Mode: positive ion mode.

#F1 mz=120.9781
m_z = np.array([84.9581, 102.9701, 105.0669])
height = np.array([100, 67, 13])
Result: Reads as inorganic or metal-containing ion. A better scan would help confirm this. Estimated probability 0.78. Retention time: 4.2 min.

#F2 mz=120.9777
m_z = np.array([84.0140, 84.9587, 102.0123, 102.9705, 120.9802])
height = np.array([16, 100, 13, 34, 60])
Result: Reads as inorganic or metal-containing ion. Estimated probability 0.80. Retention time: 4.2 min.

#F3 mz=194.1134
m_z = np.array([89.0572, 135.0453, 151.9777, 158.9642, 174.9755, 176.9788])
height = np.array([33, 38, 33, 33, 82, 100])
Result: Reads as inorganic or metal-containing ion. A better scan would help confirm this. Estimated probability 0.78. Retention time: 4.2 min.

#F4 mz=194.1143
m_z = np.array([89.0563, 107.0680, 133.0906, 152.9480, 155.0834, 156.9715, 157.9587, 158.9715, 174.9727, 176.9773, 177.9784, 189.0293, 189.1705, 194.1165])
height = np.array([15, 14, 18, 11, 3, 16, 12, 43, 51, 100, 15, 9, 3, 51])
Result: Reads as inorganic or metal-containing ion. Estimated probability 0.80. Retention time: 4.3 min.

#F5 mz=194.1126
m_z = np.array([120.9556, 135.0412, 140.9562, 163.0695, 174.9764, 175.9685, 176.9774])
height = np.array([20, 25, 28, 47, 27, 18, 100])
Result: Reads as inorganic or metal-containing ion. A better scan would help confirm this. Estimated probability 0.78. Retention time: 4.3 min.

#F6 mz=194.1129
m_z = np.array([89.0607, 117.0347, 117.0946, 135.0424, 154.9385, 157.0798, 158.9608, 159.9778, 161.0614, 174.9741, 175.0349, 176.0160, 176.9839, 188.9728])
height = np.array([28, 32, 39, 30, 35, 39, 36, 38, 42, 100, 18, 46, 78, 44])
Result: Reads as inorganic or metal-containing ion. A better scan would help confirm this. Estimated probability 0.78. Retention time: 4.4 min.

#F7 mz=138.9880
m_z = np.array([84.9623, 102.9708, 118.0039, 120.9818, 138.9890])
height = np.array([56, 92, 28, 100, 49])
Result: Reads as inorganic or metal-containing ion. A better scan would help confirm this. Estimated probability 0.77. Retention time: 4.4 min.

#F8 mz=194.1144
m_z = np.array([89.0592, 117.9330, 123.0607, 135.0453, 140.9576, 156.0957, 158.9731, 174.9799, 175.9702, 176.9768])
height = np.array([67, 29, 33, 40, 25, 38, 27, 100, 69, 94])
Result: Reads as inorganic or metal-containing ion. A better scan would help confirm this. Estimated probability 0.74. Retention time: 4.8 min.

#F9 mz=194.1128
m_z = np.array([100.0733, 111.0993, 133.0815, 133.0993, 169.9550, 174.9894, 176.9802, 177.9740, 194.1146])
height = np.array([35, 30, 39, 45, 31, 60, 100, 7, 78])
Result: Reads as inorganic or metal-containing ion. A better scan would help confirm this. Estimated probability 0.78. Retention time: 4.8 min.

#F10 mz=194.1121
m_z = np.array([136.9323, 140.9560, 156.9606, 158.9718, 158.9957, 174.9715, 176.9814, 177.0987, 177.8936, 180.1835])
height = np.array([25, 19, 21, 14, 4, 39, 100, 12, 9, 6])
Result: Reads as inorganic or metal-containing ion. A better scan would help confirm this. Estimated probability 0.75. Retention time: 4.8 min.

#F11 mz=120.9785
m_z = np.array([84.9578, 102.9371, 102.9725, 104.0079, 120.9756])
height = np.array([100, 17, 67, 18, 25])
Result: Reads as inorganic or metal-containing ion. A better scan would help confirm this. Estimated probability 0.78. Retention time: 5.0 min.

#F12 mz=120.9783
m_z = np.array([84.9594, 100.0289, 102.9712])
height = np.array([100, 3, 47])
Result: Reads as inorganic or metal-containing ion. A better scan would help confirm this. Estimated probability 0.73. Retention time: 5.0 min.

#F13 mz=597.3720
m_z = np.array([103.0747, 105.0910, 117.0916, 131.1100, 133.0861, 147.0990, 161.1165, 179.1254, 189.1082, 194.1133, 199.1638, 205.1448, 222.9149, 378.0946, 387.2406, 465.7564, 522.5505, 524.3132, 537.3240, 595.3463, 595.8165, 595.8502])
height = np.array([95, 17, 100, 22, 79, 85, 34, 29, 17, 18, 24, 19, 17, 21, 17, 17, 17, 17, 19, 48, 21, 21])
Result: Small ions: 105.0910 C5H13O2+. No formula scored well. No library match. Retention time: 5.3 min.

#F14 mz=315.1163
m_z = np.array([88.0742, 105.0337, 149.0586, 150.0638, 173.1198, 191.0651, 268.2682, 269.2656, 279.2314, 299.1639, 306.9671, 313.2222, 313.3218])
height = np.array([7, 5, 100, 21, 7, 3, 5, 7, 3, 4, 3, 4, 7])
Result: Small ions: 88.0742 C4H10NO+. Formula candidates: C11H20N2NaO7+, score 0.11. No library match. Retention time: 5.4 min.

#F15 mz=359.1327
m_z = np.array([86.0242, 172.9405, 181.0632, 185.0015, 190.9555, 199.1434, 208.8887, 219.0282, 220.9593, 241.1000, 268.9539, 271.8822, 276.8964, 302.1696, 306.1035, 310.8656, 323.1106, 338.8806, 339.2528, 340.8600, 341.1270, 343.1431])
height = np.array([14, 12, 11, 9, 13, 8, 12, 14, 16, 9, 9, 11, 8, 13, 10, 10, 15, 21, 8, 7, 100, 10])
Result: Neutral losses: 2 H2O to 323.1106. Small ions: 86.0242 C3H4NO2+. No formula scored well. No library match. Retention time: 5.5 min.

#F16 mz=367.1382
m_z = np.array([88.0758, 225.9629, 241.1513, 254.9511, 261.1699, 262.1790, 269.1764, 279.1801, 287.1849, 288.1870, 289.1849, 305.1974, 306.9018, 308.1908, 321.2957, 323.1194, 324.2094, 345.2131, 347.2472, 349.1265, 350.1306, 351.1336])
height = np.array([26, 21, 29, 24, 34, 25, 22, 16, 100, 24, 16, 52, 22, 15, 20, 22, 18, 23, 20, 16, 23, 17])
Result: Neutral losses: H2O to 349.1265. Small ions: 88.0758 C4H10NO+. No formula scored well. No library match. Retention time: 5.8 min.

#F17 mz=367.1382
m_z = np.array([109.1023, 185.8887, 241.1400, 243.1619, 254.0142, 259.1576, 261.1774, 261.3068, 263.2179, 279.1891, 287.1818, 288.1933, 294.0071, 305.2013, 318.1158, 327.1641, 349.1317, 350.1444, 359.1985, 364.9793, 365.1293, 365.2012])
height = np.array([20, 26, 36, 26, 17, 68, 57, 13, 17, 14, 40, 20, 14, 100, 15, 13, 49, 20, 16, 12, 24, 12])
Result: Neutral losses: SO3 to 287.1818. Small ions: 109.1023 C8H13+. No formula scored well. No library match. Retention time: 5.8 min.

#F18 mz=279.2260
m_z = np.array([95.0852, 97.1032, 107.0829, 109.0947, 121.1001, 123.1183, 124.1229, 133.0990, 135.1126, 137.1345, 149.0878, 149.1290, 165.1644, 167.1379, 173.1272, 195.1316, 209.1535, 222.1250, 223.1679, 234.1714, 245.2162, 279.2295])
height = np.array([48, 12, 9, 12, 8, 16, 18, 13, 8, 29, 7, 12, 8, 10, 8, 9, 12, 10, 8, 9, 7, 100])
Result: No formula scored well. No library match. Retention time: 5.9 min.

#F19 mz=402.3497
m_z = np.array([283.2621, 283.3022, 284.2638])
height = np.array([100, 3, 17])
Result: Best ion formula, uncertain: C23H46NO4+. The selected precursor is its M+2 isotope peak. Estimated probability 0.56. Retention time: 6.1 min.

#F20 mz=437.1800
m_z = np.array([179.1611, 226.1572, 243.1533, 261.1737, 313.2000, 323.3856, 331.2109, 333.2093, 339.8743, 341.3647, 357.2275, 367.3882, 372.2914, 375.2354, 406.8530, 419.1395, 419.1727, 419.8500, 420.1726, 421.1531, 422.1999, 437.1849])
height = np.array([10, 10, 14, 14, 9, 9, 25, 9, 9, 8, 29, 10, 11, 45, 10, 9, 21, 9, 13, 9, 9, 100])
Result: Neutral losses: H2O to 419.1727. No formula scored well. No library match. Retention time: 6.1 min.

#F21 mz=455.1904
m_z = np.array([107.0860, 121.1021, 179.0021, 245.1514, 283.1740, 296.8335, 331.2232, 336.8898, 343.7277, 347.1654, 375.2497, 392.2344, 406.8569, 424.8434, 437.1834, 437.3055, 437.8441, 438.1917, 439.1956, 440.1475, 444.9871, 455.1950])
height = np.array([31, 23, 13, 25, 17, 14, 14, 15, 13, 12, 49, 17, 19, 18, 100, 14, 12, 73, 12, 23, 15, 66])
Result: Neutral losses: H2O to 437.1834. Small ions: 121.1021 C9H13+. No formula scored well. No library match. Retention time: 6.2 min.

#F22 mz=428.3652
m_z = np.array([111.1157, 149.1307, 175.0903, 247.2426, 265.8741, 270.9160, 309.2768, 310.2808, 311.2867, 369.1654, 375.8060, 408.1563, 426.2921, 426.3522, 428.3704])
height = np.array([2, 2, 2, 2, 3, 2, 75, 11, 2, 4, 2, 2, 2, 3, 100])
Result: Formula candidates: C25H51NO2P+, score 0.09. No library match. Retention time: 6.2 min.

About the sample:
Organism or sample type: Homo sapiens
MS platform: maXis
Extract: ethanol-water 1:1
Method: C18 reverse phase, ESI positive, maXis
Clinical group: healthy
Material: facial skin swab
Title: Shiseido skin samples
Keywords: skin, beauty products
MassIVE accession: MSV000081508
